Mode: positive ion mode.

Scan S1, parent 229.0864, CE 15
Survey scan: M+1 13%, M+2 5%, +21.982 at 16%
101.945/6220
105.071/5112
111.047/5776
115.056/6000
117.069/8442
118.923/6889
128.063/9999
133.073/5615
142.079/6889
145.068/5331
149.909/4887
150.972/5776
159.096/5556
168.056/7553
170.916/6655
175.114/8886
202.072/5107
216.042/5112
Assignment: Best ion formula, uncertain: C14H13O3+. Some main peaks are unassigned, so the spectrum may be mixed. RT 3.6 min.

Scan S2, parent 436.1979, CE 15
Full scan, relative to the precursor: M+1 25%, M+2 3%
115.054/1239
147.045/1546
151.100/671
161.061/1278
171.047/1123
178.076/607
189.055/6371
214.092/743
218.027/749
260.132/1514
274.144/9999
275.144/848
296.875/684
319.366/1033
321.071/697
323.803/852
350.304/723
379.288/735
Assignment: Ion C22H30NO8+, likely [M+H]+ of C22H29NO8; structure open. This scan alone may not settle the call. RT 3.9 min.
Annotated peaks: 115.054 = C9H7+; 147.045 = C9H7O2+; 161.061 = C10H9O2+; 189.055 = C11H9O3+; 214.092 = C6H16NO7+; 274.144 = C16H20NO3+ (loss of C6H10O5); 275.144 = C20H19O+ (loss of C2H11NO7)

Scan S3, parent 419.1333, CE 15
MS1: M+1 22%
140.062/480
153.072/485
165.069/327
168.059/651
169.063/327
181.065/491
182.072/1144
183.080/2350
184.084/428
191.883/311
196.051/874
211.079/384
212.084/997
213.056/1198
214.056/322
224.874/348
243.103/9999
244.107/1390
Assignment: Best ion formula, uncertain: C21H23O9+. RT 4.8 min.
Annotated peaks: 181.065 = C13H9O+; 183.080 = C13H11O+; 213.056 = C13H9O3+; 243.103 = C15H15O3+ (loss of C6H8O6)

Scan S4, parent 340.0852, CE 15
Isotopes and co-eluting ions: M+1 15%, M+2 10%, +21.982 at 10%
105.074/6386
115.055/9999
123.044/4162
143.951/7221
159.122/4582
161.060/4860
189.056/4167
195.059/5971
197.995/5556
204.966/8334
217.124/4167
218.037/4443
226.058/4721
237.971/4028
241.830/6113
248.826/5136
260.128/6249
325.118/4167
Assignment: Neutral losses: SO3 to 260.128. Fragments with one fitting formula: 115.055 C9H7+. RT 5.0 min.

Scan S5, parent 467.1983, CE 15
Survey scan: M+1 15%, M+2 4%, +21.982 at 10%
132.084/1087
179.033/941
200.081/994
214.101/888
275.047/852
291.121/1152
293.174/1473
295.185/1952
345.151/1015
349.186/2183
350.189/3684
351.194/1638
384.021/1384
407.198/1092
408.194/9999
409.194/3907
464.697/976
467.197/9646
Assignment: Tentative formulas, best first: C24H30F3N2O2S+ (score 0.42, explains 91%). RT 2.5 min.

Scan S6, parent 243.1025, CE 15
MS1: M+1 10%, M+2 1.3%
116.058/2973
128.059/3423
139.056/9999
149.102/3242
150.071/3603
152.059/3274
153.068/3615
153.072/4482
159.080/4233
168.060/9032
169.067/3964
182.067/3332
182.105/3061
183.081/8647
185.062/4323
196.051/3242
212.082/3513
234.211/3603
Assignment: Neutral losses: C2H4O2 to 183.081. RT 5.0 min.

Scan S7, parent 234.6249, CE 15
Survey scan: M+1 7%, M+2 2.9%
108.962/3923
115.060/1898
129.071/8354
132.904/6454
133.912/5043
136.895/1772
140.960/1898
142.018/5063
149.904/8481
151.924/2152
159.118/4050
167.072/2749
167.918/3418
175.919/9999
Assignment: Unknown. RT 7.4 min.

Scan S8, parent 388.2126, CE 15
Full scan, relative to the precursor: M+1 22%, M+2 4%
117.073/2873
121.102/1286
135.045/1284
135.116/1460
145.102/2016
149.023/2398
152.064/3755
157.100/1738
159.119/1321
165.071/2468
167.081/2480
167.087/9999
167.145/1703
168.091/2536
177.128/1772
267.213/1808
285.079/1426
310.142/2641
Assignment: Fragments with one fitting formula: 145.102 C11H13+, 121.102 C9H13+. RT 6.4 min.

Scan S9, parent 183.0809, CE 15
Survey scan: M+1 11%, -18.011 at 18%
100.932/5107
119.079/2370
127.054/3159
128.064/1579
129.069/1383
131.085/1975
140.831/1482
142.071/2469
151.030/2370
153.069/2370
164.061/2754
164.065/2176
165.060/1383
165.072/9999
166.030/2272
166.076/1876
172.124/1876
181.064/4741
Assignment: The ion is C13H11O+. RT 5.6 min.

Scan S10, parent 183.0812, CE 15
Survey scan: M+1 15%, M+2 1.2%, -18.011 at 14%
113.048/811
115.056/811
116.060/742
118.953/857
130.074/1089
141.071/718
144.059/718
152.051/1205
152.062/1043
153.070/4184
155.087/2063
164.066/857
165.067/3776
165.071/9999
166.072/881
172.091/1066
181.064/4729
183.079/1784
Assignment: Best ion formula, uncertain: C13H11O+. RT 3.6 min.
Possible structures for C13H10O [M+H]+ (probability): Xanthene, c1ccc2c(c1)Cc1ccccc1O2, p=28%; Fluorenol, OC1c2ccccc2-c2ccccc21, p=14%; something else, p=58%
Annotated peaks: 115.056 = C9H7+ (loss of C4H4O); 141.071 = C11H9+ (loss of C2H2O); 153.070 = C12H9+ (loss of CH2O); 165.071 = C13H9+ (loss of H2O); 183.079 = C13H11O+ (precursor)

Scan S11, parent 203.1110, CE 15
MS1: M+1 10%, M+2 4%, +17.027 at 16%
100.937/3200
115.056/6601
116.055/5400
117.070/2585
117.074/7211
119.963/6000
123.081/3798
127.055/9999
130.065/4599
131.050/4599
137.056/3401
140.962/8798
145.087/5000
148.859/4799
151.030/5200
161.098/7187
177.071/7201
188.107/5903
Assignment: Unknown. RT 4.7 min.

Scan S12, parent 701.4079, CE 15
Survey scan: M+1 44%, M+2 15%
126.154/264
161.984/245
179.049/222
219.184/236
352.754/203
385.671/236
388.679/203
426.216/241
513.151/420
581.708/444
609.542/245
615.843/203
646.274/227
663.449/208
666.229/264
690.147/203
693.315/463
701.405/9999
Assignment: The ion is C42H63KO4P+. This ion alone may not settle the call. RT 11.3 min.

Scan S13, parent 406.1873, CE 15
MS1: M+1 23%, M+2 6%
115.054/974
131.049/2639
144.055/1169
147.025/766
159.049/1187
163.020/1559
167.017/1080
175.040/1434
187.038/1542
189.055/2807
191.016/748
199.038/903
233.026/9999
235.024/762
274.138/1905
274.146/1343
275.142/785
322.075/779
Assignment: Neutral losses: C5H8O4 to 274.146. Fragments with one fitting formula: 115.054 C9H7+. RT 5.4 min.

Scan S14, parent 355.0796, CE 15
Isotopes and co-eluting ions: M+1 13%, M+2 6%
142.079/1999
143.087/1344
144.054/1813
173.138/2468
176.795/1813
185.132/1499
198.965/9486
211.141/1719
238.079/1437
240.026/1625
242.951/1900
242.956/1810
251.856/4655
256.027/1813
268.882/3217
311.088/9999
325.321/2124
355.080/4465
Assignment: Neutral losses: CO2 to 311.088. Fragments with one fitting formula: 143.087 C11H11+. RT 7.0 min.

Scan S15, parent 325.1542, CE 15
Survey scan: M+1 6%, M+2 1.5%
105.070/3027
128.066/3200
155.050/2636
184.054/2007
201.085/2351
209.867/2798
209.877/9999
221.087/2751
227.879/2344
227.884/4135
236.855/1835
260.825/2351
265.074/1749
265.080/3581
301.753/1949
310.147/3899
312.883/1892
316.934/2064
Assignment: Fragments with one fitting formula: 105.070 C8H9+. RT 3.2 min.

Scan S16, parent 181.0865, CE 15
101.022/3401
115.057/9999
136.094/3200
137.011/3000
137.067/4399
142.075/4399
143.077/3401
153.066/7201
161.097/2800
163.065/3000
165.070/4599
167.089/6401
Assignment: The ion is C10H13O3+. This scan alone may not settle the call. Some main peaks are unassigned, so the spectrum may be mixed. The spectrum may be mixed. RT 5.3 min.

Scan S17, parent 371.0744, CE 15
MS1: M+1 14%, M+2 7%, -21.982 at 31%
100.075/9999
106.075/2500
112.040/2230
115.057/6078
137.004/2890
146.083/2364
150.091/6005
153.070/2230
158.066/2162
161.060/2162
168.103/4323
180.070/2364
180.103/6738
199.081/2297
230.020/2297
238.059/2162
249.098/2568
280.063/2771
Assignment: Fragments with one fitting formula: 112.040 C5H6NO2+. RT 3.0 min.

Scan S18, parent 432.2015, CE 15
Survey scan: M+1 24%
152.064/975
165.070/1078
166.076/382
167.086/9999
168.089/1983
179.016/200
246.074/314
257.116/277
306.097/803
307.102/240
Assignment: [M]+ of C23H30NO7, probably Diphenhydramine N-glucuronide, C[N+](C)(CCOC(c1ccccc1)c1ccccc1)C1OC(C(=O)O)C(O)C(O)C1O. Class: Organooxygen compounds. RT 6.0 min.
Possible structures for C23H30NO7 [M]+ (probability): Diphenhydramine N-glucuronide, C[N+](C)(CCOC(c1ccccc1)c1ccccc1)C1OC(C(=O)O)C(O)C(O)C1O, p=75%; something else, p=25%
Annotated peaks: 165.070 = C13H9+; 167.086 = C13H11+ (piece *C(c1ccccc1)c1ccccc1); 306.097 = C15H16NO6+ (loss of C8H14O)

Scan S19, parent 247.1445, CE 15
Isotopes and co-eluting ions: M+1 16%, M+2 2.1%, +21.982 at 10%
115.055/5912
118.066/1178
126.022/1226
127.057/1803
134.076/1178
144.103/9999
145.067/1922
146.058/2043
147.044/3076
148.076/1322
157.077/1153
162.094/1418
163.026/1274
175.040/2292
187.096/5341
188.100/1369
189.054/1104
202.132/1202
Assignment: Fragments with one fitting formula: 115.055 C9H7+. RT 2.3 min.

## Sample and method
MS platform: Waters SYNAPT G2-S
